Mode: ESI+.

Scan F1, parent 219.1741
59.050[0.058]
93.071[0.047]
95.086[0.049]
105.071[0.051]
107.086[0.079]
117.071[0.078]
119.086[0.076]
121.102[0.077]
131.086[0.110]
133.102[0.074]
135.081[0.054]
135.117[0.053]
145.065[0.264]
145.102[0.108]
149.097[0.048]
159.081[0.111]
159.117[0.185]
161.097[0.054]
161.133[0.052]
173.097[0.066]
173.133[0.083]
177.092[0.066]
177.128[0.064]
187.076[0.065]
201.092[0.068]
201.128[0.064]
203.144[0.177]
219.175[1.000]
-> Composition C15H23O+; not identified further. (p = 1.00). Elutes at 10.5 min.
Peak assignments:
m/z 219.175 C15H23O+ precursor
m/z 203.144 C14H19O+ loss of CH4
m/z 177.128 C12H17O+ loss of C3H6
m/z 173.133 C13H17+ loss of C2H6O
m/z 161.133 C12H17+ loss of C3H6O
m/z 161.097 C11H13O+ loss of C4H10
m/z 159.117 C12H15+ loss of C3H8O
m/z 149.097 C10H13O+ loss of C5H10
m/z 135.117 C10H15+ loss of C5H8O
m/z 131.086 C10H11+ loss of C5H12O
m/z 119.086 C9H11+
m/z 117.071 C9H9+
m/z 107.086 C8H11+
m/z 105.071 C8H9+
m/z 95.086 C7H11+
m/z 93.071 C7H9+
m/z 59.050 C3H7O+

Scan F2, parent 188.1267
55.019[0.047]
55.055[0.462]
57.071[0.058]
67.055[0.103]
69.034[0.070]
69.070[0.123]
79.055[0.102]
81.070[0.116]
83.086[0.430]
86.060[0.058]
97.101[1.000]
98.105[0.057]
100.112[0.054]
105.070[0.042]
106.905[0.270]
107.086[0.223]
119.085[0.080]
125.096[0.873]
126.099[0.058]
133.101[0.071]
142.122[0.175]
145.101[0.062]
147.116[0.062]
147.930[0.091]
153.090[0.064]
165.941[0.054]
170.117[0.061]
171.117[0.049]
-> Mass differences fit CH2O2 to 142.122. Fragments with one fitting formula: 100.112 C6H14N+, 97.101 C7H13+, 86.060 C4H8NO+, 83.086 C6H11+, 81.070 C6H9+, 69.070 C5H9+, 69.034 C4H5O+. No formula scored well. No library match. Elutes at 12.0 min.

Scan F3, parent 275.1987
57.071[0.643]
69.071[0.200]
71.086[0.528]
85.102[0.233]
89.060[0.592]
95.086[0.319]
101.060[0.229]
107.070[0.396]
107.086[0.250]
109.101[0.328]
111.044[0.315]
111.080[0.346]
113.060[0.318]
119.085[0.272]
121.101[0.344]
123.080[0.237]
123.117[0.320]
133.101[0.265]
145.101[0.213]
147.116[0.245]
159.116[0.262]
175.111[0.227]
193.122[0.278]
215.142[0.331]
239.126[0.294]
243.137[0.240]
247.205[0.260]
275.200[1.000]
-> Likely formula C16H28O2 ([M+Na]+, ion C16H28NaO2+). (p = 0.84). Elutes at 12.1 min.
Peak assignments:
m/z 275.200 C16H28NaO2+ precursor
m/z 247.205 C15H28NaO+ loss of CO
m/z 215.142 C13H20NaO+ loss of C3H8O
m/z 193.122 C10H18NaO2+ loss of C6H10
m/z 175.111 C10H16NaO+
m/z 119.085 C9H11+
m/z 113.060 C6H9O2+
m/z 111.080 C7H11O+
m/z 111.044 C6H7O2+
m/z 109.101 C8H13+
m/z 107.086 C8H11+
m/z 101.060 C5H9O2+
m/z 95.086 C7H11+
m/z 85.102 C6H13+
m/z 71.086 C5H11+
m/z 69.071 C5H9+
m/z 57.071 C4H9+

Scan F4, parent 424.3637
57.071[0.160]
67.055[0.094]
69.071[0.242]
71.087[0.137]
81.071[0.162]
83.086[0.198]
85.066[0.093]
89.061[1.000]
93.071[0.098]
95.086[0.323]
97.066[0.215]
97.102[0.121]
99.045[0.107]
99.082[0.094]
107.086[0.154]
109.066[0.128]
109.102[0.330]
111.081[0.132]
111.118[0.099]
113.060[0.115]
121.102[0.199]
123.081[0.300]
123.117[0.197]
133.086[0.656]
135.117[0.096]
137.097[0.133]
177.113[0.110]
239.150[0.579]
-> Likely Laureth-5, CCCCCCCCCCCCOCCOCCOCCOCCOCCO or a close isomer (C22H46O6, [M+NH4]+). (p = 0.72). Elutes at 12.7 min.
Candidates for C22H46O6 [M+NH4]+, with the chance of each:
18% Laureth-5, CCCCCCCCCCCCOCCOCCOCCOCCOCCO
8% CCCCCCCCCCC(C)OCCOCCOCCOCCOCCO
5% CCCCCCCCCC(CC)OCCOCCOCCOCCOCCO
69% none of these
Peak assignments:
m/z 239.150 C10H23O6+
m/z 137.097 C9H13O+
m/z 135.117 C10H15+
m/z 123.117 C9H15+
m/z 113.060 C6H9O2+
m/z 111.118 C8H15+
m/z 111.081 C7H11O+
m/z 109.102 C8H13+
m/z 109.066 C7H9O+
m/z 107.086 C8H11+
m/z 99.082 C6H11O+
m/z 99.045 C5H7O2+
m/z 97.102 C7H13+
m/z 97.066 C6H9O+
m/z 95.086 C7H11+
m/z 93.071 C7H9+
m/z 85.066 C5H9O+
m/z 83.086 C6H11+
m/z 81.071 C6H9+
m/z 71.087 C5H11+
m/z 69.071 C5H9+
m/z 67.055 C5H7+
m/z 57.071 C4H9+

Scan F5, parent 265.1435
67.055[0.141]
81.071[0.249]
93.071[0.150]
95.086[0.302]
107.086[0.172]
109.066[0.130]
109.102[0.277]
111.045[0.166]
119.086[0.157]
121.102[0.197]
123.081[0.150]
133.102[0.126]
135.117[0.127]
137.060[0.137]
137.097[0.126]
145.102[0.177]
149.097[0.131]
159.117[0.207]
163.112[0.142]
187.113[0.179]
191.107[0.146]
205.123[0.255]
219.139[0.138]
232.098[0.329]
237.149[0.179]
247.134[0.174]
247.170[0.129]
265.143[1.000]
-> Mass differences fit H2O to 247.134, CH2O2 to 219.139, C2H4O2 to 205.123, C6H10O4 to 119.086. Fragments with one fitting formula: 163.112 C11H15O+, 159.117 C12H15+, 149.097 C10H13O+, 137.097 C9H13O+, 135.117 C10H15+, 119.086 C9H11+, 111.045 C6H7O2+, 109.102 C8H13+, 109.066 C7H9O+, 107.086 C8H11+, 95.086 C7H11+, 93.071 C7H9+. No formula scored well. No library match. Elutes at 10.1 min.

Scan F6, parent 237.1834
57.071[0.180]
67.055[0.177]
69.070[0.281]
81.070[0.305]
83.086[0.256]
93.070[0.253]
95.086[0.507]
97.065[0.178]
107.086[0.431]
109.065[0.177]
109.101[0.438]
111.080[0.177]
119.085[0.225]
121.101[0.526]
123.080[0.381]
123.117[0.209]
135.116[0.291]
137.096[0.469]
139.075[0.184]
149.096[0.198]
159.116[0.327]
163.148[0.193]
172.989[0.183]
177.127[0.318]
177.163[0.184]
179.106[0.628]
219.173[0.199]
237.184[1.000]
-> Mass differences fit H2O to 219.173, C2H4O2 to 177.163. Fragments with one fitting formula: 97.065 C6H9O+, 95.086 C7H11+, 93.070 C7H9+, 83.086 C6H11+, 69.070 C5H9+, 57.071 C4H9+. No formula scored well. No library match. Elutes at 11.9 min.

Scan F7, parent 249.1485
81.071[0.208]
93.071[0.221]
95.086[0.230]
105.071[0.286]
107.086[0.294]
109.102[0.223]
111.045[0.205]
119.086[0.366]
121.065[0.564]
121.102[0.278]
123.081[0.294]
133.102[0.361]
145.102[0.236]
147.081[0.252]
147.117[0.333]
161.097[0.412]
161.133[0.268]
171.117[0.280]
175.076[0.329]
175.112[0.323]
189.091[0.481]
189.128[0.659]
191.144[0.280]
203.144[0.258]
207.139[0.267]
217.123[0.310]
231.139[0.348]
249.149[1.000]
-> Likely formula C15H20O3 ([M+H]+, ion C15H21O3+). (p = 0.86). Elutes at 10.0 min.
Candidates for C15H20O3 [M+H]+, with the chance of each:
30% Eremofortin B, C=C(C)C1CC2(C)C(=CC1=O)C1OC1C(O)C2C
70% none of these
Peak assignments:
m/z 249.149 C15H21O3+ precursor
m/z 231.139 C15H19O2+ loss of H2O
m/z 207.139 C13H19O2+ loss of C2H2O
m/z 203.144 C14H19O+ loss of CH2O2
m/z 191.144 C13H19O+ loss of C2H2O2
m/z 189.128 C13H17O+ loss of C2H4O2
m/z 189.091 C12H13O2+ loss of C3H8O
m/z 175.112 C12H15O+ loss of C3H6O2
m/z 175.076 C11H11O2+ loss of C4H10O
m/z 171.117 C13H15+ loss of C2H6O3
m/z 161.133 C12H17+ loss of C3H4O3
m/z 161.097 C11H13O+ loss of C4H8O2
m/z 147.117 C11H15+
m/z 147.081 C10H11O+
m/z 121.065 C8H9O+
m/z 119.086 C9H11+
m/z 111.045 C6H7O2+
m/z 109.102 C8H13+
m/z 107.086 C8H11+
m/z 105.071 C8H9+
m/z 95.086 C7H11+
m/z 93.071 C7H9+
m/z 81.071 C6H9+

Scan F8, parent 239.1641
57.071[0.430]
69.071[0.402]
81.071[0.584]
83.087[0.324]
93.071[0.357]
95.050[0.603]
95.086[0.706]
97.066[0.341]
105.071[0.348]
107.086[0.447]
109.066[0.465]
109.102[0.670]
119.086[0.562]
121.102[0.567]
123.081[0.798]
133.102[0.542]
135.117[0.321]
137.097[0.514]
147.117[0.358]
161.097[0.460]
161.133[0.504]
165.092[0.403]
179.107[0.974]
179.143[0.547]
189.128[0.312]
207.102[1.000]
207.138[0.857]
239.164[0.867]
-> Mass differences fit CH4O to 207.138, C2H4O2 to 179.143. Fragments with one fitting formula: 147.117 C11H15+, 137.097 C9H13O+, 135.117 C10H15+, 119.086 C9H11+, 109.102 C8H13+, 109.066 C7H9O+, 107.086 C8H11+, 105.071 C8H9+, 97.066 C6H9O+, 95.086 C7H11+, 95.050 C6H7O+, 93.071 C7H9+, 83.087 C6H11+, 81.071 C6H9+. No formula scored well. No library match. Elutes at 10.0 min.

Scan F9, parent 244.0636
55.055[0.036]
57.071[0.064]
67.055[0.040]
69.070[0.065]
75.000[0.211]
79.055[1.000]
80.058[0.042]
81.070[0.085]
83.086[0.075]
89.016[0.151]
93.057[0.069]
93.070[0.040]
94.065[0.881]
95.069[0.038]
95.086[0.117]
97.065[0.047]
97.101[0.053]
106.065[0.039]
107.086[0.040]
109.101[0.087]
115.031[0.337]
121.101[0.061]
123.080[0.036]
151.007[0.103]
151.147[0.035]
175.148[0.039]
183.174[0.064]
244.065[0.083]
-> Fragments with one fitting formula: 97.101 C7H13+, 95.086 C7H11+, 94.065 C6H8N+, 83.086 C6H11+, 81.070 C6H9+, 79.055 C6H7+, 69.070 C5H9+, 57.071 C4H9+. No formula scored well. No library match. Elutes at 11.8 min.

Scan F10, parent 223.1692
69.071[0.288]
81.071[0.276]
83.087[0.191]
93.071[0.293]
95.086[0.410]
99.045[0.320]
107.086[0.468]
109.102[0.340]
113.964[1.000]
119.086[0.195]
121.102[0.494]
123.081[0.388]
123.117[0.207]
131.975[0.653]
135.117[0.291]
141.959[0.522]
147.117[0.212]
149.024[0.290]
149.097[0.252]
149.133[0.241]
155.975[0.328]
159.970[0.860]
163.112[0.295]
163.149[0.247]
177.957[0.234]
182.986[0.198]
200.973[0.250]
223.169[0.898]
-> Best ion formula, uncertain: C14H23O2+. (p = 0.57). Elutes at 11.4 min.
Peak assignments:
m/z 223.169 C14H23O2+ precursor
m/z 163.149 C12H19+ loss of C2H4O2
m/z 163.112 C11H15O+ loss of C3H8O
m/z 149.133 C11H17+ loss of C3H6O2
m/z 149.097 C10H13O+ loss of C4H10O
m/z 147.117 C11H15+ loss of C3H8O2
m/z 135.117 C10H15+ loss of C4H8O2
m/z 123.117 C9H15+
m/z 119.086 C9H11+
m/z 109.102 C8H13+
m/z 107.086 C8H11+
m/z 99.045 C5H7O2+
m/z 95.086 C7H11+
m/z 93.071 C7H9+
m/z 83.087 C6H11+
m/z 81.071 C6H9+
m/z 69.071 C5H9+

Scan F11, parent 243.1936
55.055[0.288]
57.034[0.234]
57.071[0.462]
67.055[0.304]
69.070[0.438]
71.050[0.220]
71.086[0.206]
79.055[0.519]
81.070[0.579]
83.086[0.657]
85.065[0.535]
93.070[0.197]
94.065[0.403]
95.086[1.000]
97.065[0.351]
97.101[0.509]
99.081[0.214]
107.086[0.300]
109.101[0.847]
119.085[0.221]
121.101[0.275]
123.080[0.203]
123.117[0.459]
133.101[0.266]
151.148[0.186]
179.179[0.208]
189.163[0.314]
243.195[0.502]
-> Mass differences fit 3 H2O to 189.163, CH2O2 + H2O to 179.179. Fragments with one fitting formula: 97.101 C7H13+. No formula scored well. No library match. Elutes at 12.0 min.

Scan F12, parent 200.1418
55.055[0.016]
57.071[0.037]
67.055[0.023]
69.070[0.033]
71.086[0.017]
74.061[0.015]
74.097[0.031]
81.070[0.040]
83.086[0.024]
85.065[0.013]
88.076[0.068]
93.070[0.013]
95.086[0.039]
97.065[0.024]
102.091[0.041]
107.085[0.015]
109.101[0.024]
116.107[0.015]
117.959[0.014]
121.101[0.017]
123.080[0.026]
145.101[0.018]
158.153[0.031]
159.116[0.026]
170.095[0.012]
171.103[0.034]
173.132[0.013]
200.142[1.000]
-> Mass differences fit HCN to 173.132. Fragments with one fitting formula: 95.086 C7H11+, 93.070 C7H9+, 83.086 C6H11+, 81.070 C6H9+, 74.097 C4H12N+, 74.061 C3H8NO+, 71.086 C5H11+, 69.070 C5H9+, 67.055 C5H7+, 57.071 C4H9+, 55.055 C4H7+. No formula scored well. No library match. Elutes at 12.1 min.

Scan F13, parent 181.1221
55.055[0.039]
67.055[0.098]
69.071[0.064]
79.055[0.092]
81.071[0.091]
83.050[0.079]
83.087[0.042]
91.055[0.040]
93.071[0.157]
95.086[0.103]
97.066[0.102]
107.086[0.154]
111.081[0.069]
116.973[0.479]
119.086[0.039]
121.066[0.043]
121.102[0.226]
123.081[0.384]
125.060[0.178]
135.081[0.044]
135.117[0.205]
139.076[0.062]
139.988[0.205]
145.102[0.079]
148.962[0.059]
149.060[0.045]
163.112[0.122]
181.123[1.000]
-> Likely formula C11H16O2 ([M+H]+, ion C11H17O2+). (p = 0.75). Elutes at 11.5 min.
Peak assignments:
m/z 181.123 C11H17O2+ precursor
m/z 163.112 C11H15O+ loss of H2O
m/z 139.076 C8H11O2+ loss of C3H6
m/z 135.117 C10H15+ loss of CH2O2
m/z 125.060 C7H9O2+ loss of C4H8
m/z 121.066 C8H9O+ loss of C3H8O
m/z 119.086 C9H11+ loss of C2H6O2
m/z 111.081 C7H11O+ loss of C4H6O
m/z 107.086 C8H11+ loss of C3H6O2
m/z 97.066 C6H9O+ loss of C5H8O
m/z 95.086 C7H11+ loss of C4H6O2
m/z 93.071 C7H9+ loss of C4H8O2
m/z 91.055 C7H7+ loss of C4H10O2
m/z 83.087 C6H11+ loss of C5H6O2
m/z 83.050 C5H7O+ loss of C6H10O
m/z 81.071 C6H9+
m/z 79.055 C6H7+
m/z 69.071 C5H9+
m/z 67.055 C5H7+
m/z 55.055 C4H7+

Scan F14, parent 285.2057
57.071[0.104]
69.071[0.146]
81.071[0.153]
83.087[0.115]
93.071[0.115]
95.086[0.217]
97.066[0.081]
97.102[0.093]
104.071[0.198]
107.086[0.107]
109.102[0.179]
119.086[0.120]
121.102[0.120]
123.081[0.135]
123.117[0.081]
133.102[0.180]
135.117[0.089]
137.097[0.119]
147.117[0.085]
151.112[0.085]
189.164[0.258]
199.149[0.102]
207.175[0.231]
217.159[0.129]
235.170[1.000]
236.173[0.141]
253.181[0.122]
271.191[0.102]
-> Likely formula C16H28O4 ([M+H]+, ion C16H29O4+). (p = 0.88). Elutes at 11.2 min.
Peak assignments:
m/z 271.191 C15H27O4+ loss of CH2
m/z 253.181 C15H25O3+ loss of CH4O
m/z 235.170 C15H23O2+ loss of CH6O2
m/z 217.159 C15H21O+ loss of CH8O3
m/z 207.175 C14H23O+ loss of C2H6O3
m/z 199.149 C15H19+ loss of CH10O4
m/z 189.164 C14H21+ loss of C2H8O4
m/z 151.112 C10H15O+
m/z 147.117 C11H15+
m/z 137.097 C9H13O+
m/z 135.117 C10H15+
m/z 123.117 C9H15+
m/z 119.086 C9H11+
m/z 109.102 C8H13+
m/z 107.086 C8H11+
m/z 97.102 C7H13+
m/z 97.066 C6H9O+
m/z 95.086 C7H11+
m/z 93.071 C7H9+
m/z 83.087 C6H11+
m/z 81.071 C6H9+
m/z 69.071 C5H9+
m/z 57.071 C4H9+

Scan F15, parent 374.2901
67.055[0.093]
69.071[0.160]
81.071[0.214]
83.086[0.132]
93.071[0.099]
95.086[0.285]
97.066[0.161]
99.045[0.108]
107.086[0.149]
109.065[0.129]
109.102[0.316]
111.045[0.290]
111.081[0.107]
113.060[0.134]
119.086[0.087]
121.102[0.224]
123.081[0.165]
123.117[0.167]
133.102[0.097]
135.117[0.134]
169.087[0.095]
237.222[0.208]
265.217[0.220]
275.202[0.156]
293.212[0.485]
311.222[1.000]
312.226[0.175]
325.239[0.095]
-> Likely formula C20H36O5 ([M+NH4]+, ion C20H40NO5+). (p = 0.95). Elutes at 12.7 min.
Peak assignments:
m/z 325.239 C19H33O4+ loss of CH7NO
m/z 275.202 C18H27O2+ loss of C2H13NO3
m/z 237.222 C16H29O+
m/z 169.087 C9H13O3+
m/z 135.117 C10H15+
m/z 123.117 C9H15+
m/z 119.086 C9H11+
m/z 113.060 C6H9O2+
m/z 111.081 C7H11O+
m/z 111.045 C6H7O2+
m/z 109.102 C8H13+
m/z 109.065 C7H9O+
m/z 107.086 C8H11+
m/z 99.045 C5H7O2+
m/z 97.066 C6H9O+
m/z 95.086 C7H11+
m/z 93.071 C7H9+
m/z 83.086 C6H11+
m/z 81.071 C6H9+
m/z 69.071 C5H9+
m/z 67.055 C5H7+

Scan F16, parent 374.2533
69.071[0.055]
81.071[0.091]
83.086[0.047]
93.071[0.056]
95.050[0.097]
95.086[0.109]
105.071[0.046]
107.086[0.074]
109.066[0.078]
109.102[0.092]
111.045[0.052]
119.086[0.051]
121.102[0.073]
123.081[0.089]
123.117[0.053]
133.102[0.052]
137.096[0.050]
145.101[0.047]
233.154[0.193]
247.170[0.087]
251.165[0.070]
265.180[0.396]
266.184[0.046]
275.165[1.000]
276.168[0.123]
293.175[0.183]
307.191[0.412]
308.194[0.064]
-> Likely formula C19H32O6 ([M+NH4]+, ion C19H36NO6+). Elutes at 10.9 min.

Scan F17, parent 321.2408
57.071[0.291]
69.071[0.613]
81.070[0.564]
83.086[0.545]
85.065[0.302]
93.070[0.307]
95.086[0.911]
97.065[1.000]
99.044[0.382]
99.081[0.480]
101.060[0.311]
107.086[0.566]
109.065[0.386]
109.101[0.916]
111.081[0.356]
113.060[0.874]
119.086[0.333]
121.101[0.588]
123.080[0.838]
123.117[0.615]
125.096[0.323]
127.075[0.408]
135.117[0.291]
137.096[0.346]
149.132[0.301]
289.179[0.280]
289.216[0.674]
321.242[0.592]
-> Mass differences fit CH4O to 289.216. Fragments with one fitting formula: 111.081 C7H11O+, 109.065 C7H9O+, 107.086 C8H11+, 101.060 C5H9O2+, 99.081 C6H11O+, 99.044 C5H7O2+, 97.065 C6H9O+, 95.086 C7H11+, 93.070 C7H9+, 85.065 C5H9O+, 83.086 C6H11+, 81.070 C6H9+, 69.071 C5H9+. No formula scored well. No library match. Elutes at 12.5 min.

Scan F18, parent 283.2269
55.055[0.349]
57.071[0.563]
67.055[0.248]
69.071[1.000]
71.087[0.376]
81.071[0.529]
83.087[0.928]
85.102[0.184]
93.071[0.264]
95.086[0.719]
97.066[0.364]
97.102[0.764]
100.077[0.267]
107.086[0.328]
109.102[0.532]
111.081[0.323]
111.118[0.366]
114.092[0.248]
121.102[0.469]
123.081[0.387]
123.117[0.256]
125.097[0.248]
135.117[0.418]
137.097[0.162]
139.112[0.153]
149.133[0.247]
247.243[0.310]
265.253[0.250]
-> Tentatively the lipid MG 14:1 (C17H32O4, [M+H-H2O]+). (p = 0.53). Elutes at 12.8 min.
Peak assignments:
m/z 149.133 C11H17+
m/z 139.112 C9H15O+
m/z 137.097 C9H13O+
m/z 135.117 C10H15+
m/z 125.097 C8H13O+
m/z 123.117 C9H15+
m/z 111.118 C8H15+
m/z 111.081 C7H11O+
m/z 109.102 C8H13+
m/z 107.086 C8H11+
m/z 97.102 C7H13+
m/z 97.066 C6H9O+
m/z 95.086 C7H11+
m/z 93.071 C7H9+
m/z 85.102 C6H13+
m/z 83.087 C6H11+
m/z 81.071 C6H9+
m/z 71.087 C5H11+
m/z 69.071 C5H9+
m/z 67.055 C5H7+
m/z 57.071 C4H9+
m/z 55.055 C4H7+

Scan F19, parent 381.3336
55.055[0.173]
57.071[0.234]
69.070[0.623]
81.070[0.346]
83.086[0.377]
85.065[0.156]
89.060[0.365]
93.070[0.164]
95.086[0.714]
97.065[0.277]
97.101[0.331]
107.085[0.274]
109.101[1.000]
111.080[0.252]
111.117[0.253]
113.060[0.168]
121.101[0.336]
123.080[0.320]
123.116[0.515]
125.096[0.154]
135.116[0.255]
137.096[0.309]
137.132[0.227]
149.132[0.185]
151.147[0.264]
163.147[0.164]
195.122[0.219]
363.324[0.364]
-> Mass differences fit H2O to 363.324. Fragments with one fitting formula: 95.086 C7H11+, 93.070 C7H9+, 89.060 C4H9O2+, 85.065 C5H9O+, 83.086 C6H11+, 81.070 C6H9+, 69.070 C5H9+, 57.071 C4H9+, 55.055 C4H7+. Possible markers: 89.060 (polyethylene glycol unit). No formula scored well. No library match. Elutes at 12.4 min.

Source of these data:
Listed for the study as a whole: Synechococcus, environmental samples
Instrument: Q Exactive
Method: Pos mode, MS2
Study: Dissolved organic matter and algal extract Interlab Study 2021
